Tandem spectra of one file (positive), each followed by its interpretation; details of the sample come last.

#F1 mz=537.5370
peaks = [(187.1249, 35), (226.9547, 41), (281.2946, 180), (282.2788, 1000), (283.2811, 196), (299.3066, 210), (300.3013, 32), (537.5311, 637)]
[M+H]+ of C34H68N2O2; a weak lead is N-[2-(hexadecanoylamino)ethyl]hexadecanamide, CCCCCCCCCCCCCCCC(=O)NCCNC(=O)CCCCCCCCCCCCCCC or something close to it. Likely class: Fatty Acyls. RT 624 s.
Structure candidates for C34H68N2O2 [M+H]+, most likely first: N-[2-(hexadecanoylamino)ethyl]hexadecanamide, CCCCCCCCCCCCCCCC(=O)NCCNC(=O)CCCCCCCCCCCCCCC, p=0.66 | not listed, p=0.34

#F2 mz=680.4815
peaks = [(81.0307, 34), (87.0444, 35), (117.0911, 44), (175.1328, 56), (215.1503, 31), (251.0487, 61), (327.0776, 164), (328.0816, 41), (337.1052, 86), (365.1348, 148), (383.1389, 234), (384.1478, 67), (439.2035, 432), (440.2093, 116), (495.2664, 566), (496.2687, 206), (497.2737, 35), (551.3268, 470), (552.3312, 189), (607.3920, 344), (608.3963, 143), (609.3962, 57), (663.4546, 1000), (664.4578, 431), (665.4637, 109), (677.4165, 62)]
[M+NH4]+ of C42H63O4P, probably Tris(2,4-di-tert-butylphenyl)phosphate, CC(C)(C)c1ccc(OP(=O)(Oc2ccc(C(C)(C)C)cc2C(C)(C)C)Oc2ccc(C(C)(C)C)cc2C(C)(C)C)c(C(C)(C)C)c1. Likely class: Organic phosphoric acids and derivatives. RT 617 s.
Structure candidates for C42H63O4P [M+NH4]+, most likely first: Tris(2,4-di-tert-butylphenyl)phosphate, CC(C)(C)c1ccc(OP(=O)(Oc2ccc(C(C)(C)C)cc2C(C)(C)C)Oc2ccc(C(C)(C)C)cc2C(C)(C)C)c(C(C)(C)C)c1, p=0.83 | not listed, p=0.17

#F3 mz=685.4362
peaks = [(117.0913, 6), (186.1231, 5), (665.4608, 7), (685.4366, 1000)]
Tentative composition C42H63NaO4P+. Another ion of the same compound would help confirm this. RT 615 s.

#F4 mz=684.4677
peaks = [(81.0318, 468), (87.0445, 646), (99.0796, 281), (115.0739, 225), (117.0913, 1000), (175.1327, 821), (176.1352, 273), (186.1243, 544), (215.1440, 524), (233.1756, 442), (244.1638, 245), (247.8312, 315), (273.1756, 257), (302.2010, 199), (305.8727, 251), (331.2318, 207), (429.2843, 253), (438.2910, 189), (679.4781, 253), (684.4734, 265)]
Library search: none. No confident formula. Fragments with one fitting formula: 117.0913 C6H13O2+, 87.0445 C4H7O2+. RT 611 s.

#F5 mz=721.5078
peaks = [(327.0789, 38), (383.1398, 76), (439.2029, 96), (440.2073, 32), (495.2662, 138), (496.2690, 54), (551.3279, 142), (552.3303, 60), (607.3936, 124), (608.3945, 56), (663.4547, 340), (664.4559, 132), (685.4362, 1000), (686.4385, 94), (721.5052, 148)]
Tentative composition C44H70N2O4P+. Another ion of the same compound would help confirm this. RT 616 s.

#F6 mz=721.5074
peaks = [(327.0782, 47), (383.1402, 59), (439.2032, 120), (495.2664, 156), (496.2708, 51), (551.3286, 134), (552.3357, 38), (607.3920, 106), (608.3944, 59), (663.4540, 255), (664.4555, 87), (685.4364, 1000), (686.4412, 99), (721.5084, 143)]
Tentative composition C44H70N2O4P+. Another ion of the same compound would help confirm this. Much of the strong signal is not assigned to this ion. RT 615 s.

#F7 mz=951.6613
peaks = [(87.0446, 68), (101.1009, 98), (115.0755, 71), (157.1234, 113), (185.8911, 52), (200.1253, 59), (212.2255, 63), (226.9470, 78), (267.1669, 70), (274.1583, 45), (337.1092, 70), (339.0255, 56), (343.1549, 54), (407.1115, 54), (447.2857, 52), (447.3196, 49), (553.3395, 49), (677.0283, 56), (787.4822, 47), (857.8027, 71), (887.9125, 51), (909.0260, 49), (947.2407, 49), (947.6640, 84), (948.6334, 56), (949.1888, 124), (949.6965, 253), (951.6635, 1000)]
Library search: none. No confident formula. Fragments with one fitting formula: 115.0755 C6H11O2+, 87.0446 C4H7O2+. RT 631 s.

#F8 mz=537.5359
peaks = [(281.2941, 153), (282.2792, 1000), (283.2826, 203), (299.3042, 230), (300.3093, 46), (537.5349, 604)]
Fragment formulas: 299.3042 C18H39N2O+, 282.2792 C18H36NO+, 281.2941 C18H37N2+. [M+H]+ of C34H68N2O2; a weak lead is N-[2-(hexadecanoylamino)ethyl]hexadecanamide, CCCCCCCCCCCCCCCC(=O)NCCNC(=O)CCCCCCCCCCCCCCC or something close to it. Likely class: Fatty Acyls. RT 626 s.
Structure candidates for C34H68N2O2 [M+H]+, most likely first: N-[2-(hexadecanoylamino)ethyl]hexadecanamide, CCCCCCCCCCCCCCCC(=O)NCCNC(=O)CCCCCCCCCCCCCCC, p=0.68 | not listed, p=0.32

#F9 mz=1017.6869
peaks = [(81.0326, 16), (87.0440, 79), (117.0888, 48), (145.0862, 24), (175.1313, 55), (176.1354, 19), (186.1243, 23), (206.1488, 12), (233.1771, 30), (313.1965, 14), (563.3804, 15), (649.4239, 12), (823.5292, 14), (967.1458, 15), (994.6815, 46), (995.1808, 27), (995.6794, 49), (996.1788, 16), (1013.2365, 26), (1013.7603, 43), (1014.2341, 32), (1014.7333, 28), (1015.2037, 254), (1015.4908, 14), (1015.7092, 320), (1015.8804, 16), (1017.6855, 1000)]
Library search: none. No confident formula. Fragments with one fitting formula: 145.0862 C7H13O3+, 87.0440 C4H7O2+. RT 612 s.

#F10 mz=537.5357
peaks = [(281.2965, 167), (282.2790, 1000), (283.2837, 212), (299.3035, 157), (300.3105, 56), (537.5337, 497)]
[M+H]+ of C34H68N2O2; a weak lead is N-[2-(hexadecanoylamino)ethyl]hexadecanamide, CCCCCCCCCCCCCCCC(=O)NCCNC(=O)CCCCCCCCCCCCCCC or something close to it. A better scan would help confirm this. RT 625 s.
Structure candidates for C34H68N2O2 [M+H]+, most likely first: N-[2-(hexadecanoylamino)ethyl]hexadecanamide, CCCCCCCCCCCCCCCC(=O)NCCNC(=O)CCCCCCCCCCCCCCC, p=0.70 | not listed, p=0.30

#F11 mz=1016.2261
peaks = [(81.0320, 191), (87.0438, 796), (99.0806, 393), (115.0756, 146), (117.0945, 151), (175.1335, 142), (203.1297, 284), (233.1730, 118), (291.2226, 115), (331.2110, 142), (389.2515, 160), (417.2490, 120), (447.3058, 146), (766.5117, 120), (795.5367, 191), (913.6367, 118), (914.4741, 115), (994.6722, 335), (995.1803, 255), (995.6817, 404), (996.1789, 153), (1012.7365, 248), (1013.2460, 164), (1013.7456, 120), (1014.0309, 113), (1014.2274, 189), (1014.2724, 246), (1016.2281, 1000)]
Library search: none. No confident formula. Fragments with one fitting formula: 115.0756 C6H11O2+, 99.0806 C6H11O+, 87.0438 C4H7O2+. RT 612 s.

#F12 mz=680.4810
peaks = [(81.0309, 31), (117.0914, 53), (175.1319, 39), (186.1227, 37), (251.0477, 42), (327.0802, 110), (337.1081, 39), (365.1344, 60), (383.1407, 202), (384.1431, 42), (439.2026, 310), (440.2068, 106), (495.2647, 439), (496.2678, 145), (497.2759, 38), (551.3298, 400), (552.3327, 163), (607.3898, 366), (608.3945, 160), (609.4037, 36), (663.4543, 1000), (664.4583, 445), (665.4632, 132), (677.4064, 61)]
[M+NH4]+ of C42H63O4P, probably Tris(2,4-di-tert-butylphenyl)phosphate, CC(C)(C)c1ccc(OP(=O)(Oc2ccc(C(C)(C)C)cc2C(C)(C)C)Oc2ccc(C(C)(C)C)cc2C(C)(C)C)c(C(C)(C)C)c1. Likely class: Organic phosphoric acids and derivatives. RT 616 s.
Structure candidates for C42H63O4P [M+NH4]+, most likely first: Tris(2,4-di-tert-butylphenyl)phosphate, CC(C)(C)c1ccc(OP(=O)(Oc2ccc(C(C)(C)C)cc2C(C)(C)C)Oc2ccc(C(C)(C)C)cc2C(C)(C)C)c(C(C)(C)C)c1, p=0.83 | not listed, p=0.17

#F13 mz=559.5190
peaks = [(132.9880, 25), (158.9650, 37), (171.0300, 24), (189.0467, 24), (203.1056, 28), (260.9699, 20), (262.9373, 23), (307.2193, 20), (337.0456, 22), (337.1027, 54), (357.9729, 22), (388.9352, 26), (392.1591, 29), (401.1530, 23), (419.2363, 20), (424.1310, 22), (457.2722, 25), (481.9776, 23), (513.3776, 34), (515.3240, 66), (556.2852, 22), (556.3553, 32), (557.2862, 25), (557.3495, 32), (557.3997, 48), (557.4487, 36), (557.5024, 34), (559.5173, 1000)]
Composition C34H68N2NaO2+; not identified further. Another ion of the same compound would help confirm this. RT 622 s.

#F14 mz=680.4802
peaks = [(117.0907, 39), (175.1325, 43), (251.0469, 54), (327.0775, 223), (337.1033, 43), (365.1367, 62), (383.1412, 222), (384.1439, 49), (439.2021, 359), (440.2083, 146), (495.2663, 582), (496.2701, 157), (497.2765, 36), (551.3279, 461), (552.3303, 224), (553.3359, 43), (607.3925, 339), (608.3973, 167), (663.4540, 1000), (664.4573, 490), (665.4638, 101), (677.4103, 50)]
[M+NH4]+ of C42H63O4P, probably Tris(2,4-di-tert-butylphenyl)phosphate, CC(C)(C)c1ccc(OP(=O)(Oc2ccc(C(C)(C)C)cc2C(C)(C)C)Oc2ccc(C(C)(C)C)cc2C(C)(C)C)c(C(C)(C)C)c1. Likely class: Organic phosphoric acids and derivatives. RT 615 s.
Structure candidates for C42H63O4P [M+NH4]+, most likely first: Tris(2,4-di-tert-butylphenyl)phosphate, CC(C)(C)c1ccc(OP(=O)(Oc2ccc(C(C)(C)C)cc2C(C)(C)C)Oc2ccc(C(C)(C)C)cc2C(C)(C)C)c(C(C)(C)C)c1, p=0.78 | not listed, p=0.22

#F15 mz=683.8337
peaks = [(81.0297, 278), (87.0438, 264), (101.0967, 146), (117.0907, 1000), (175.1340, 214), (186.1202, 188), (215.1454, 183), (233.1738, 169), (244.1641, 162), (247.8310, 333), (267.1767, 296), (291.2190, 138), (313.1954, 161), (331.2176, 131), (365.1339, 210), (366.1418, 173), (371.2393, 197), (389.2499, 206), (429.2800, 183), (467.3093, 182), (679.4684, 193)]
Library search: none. No confident formula. Fragments with one fitting formula: 101.0967 C6H13O+, 87.0438 C4H7O2+. RT 612 s.

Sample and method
Acquired on: maXis
Run type: blank
Dataset: Danone fermentation study
Tags: fecal, fermentation, fermented foods
Accession: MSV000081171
